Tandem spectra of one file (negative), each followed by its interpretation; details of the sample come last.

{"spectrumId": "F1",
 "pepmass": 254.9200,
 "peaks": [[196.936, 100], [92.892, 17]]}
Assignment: Reads as inorganic or metal-containing ion. Retention time: 17.6 min. Energy setting: 35.

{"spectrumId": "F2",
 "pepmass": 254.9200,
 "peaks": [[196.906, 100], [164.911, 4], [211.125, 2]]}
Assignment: Reads as inorganic or metal-containing ion. Retention time: 15.7 min. Energy setting: 35.

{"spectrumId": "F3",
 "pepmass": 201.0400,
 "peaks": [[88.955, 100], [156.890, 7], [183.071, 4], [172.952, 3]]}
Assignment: Reads as inorganic or metal-containing ion. Retention time: 17.9 min. Energy setting: 35.

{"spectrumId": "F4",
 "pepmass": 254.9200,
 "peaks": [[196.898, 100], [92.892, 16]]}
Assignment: Reads as inorganic or metal-containing ion. Retention time: 15.8 min. Energy setting: 35.

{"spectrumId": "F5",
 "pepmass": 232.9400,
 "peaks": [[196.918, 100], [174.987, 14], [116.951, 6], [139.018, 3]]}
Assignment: Reads as inorganic or metal-containing ion. Retention time: 16.7 min. Energy setting: 35.

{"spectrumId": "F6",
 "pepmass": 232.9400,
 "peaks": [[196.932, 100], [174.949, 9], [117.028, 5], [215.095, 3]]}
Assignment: Reads as inorganic or metal-containing ion. Retention time: 17.0 min. Energy setting: 35.

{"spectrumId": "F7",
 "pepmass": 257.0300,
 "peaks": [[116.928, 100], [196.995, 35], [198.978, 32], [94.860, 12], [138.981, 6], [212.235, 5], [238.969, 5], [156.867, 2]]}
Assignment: Reads as inorganic or metal-containing ion. Retention time: 17.7 min. Energy setting: 35.

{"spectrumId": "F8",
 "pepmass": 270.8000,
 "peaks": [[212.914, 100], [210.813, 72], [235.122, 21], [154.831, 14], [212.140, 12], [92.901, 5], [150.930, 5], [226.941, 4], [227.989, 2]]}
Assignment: Reads as inorganic or metal-containing ion. Retention time: 14.9 min. Energy setting: 35.

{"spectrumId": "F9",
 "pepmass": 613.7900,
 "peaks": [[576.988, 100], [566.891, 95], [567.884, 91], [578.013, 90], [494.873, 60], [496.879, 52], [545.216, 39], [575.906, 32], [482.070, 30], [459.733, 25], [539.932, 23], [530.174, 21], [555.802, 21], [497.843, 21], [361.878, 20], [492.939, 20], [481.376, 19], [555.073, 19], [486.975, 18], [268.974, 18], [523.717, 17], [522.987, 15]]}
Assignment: Reads as inorganic or metal-containing ion. The spectrum may be mixed. Retention time: 15.3 min. Energy setting: 35.

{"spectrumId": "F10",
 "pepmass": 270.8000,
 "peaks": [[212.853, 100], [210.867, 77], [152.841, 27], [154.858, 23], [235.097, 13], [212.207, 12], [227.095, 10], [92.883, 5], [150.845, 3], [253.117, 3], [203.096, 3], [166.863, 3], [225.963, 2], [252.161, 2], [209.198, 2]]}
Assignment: Reads as inorganic or metal-containing ion. Retention time: 15.4 min. Energy setting: 35.

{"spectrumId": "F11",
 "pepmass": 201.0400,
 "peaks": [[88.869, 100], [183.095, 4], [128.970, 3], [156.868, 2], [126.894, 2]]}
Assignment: Reads as inorganic or metal-containing ion. Retention time: 15.6 min. Energy setting: 35.

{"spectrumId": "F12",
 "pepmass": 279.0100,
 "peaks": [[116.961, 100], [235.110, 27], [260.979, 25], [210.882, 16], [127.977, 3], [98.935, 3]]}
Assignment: Reads as inorganic or metal-containing ion. Retention time: 16.0 min. Energy setting: 35.

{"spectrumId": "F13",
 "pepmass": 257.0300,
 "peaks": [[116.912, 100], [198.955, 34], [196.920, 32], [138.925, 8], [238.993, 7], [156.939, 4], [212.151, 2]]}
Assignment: Reads as inorganic or metal-containing ion. Retention time: 17.3 min. Energy setting: 35.

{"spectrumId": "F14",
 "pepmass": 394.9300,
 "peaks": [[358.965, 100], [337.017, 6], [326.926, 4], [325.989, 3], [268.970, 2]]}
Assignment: Reads as inorganic or metal-containing ion. Retention time: 16.9 min. Energy setting: 35.

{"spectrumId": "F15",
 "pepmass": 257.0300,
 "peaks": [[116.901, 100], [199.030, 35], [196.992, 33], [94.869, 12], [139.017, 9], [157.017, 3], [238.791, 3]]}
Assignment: Reads as inorganic or metal-containing ion. A better scan would help confirm this. Retention time: 17.3 min. Energy setting: 35.

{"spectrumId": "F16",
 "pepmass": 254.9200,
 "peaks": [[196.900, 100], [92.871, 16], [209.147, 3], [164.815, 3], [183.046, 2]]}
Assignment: Reads as inorganic or metal-containing ion. Retention time: 17.9 min. Energy setting: 35.

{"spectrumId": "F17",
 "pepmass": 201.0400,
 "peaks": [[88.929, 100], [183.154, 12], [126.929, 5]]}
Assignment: Reads as inorganic or metal-containing ion. Retention time: 15.6 min. Energy setting: 35.

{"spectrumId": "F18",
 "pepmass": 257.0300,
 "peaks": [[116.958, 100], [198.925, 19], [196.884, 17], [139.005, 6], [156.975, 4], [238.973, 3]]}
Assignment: Reads as inorganic or metal-containing ion. Retention time: 16.8 min. Energy setting: 35.

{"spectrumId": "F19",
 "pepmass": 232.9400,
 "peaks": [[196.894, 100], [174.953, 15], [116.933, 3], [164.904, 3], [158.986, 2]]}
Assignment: Reads as inorganic or metal-containing ion. Retention time: 15.8 min. Energy setting: 35.

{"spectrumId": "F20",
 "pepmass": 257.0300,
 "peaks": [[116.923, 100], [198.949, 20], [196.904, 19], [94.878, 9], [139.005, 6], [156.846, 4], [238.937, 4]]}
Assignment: Reads as inorganic or metal-containing ion. Retention time: 16.8 min. Energy setting: 35.

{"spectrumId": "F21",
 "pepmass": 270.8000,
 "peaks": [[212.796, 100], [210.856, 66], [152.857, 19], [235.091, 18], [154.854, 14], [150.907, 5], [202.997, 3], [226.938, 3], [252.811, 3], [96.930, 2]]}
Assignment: Reads as inorganic or metal-containing ion. Retention time: 14.9 min. Energy setting: 35.

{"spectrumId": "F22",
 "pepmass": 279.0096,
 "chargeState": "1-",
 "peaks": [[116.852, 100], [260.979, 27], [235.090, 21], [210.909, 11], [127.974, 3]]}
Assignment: Reads as inorganic or metal-containing ion. Retention time: 16.5 min. Energy setting: 35.

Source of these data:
Listed for the study as a whole: food metagenome, blank sample
Instrument: LTQ-FT (Thermo Fisher Scientific)
Run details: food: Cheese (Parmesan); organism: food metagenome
Dataset: Untargeted metabolome analysis of foods using LC-MS (1)
